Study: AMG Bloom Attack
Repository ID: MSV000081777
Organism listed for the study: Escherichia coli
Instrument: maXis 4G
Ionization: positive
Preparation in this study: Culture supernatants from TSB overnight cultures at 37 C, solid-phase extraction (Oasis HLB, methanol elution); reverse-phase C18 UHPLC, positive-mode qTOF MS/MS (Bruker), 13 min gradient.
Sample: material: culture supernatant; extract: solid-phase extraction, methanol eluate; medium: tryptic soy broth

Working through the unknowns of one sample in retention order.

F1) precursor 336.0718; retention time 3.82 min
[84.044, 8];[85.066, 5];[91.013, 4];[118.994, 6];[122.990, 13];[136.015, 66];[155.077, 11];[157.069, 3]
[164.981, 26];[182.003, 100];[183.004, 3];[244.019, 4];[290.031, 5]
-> Tentative formulas, best first: C16H18NO3S2+ (score 0.40, explains 76%).

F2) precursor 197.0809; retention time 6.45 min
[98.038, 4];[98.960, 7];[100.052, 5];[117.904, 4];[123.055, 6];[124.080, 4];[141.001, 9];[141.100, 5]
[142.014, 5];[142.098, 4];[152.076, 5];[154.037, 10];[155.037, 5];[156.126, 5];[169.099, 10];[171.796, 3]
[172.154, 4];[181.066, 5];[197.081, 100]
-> Unknown.

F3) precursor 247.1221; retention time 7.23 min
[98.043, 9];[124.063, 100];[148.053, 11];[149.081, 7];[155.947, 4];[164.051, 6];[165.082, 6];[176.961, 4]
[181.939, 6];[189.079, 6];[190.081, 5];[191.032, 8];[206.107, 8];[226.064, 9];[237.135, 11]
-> Possibly a dimer of the ion at 124.063. Tentative formulas, best first: C9H19N4O2S+ (score 0.16, explains 56%).

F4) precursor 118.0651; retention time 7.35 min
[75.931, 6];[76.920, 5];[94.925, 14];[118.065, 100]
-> Tentative composition C8H8N+.

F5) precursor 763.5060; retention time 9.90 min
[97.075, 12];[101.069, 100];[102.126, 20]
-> By mass alone: 102.126 C6H16N+, 101.069 C4H9N2O+.
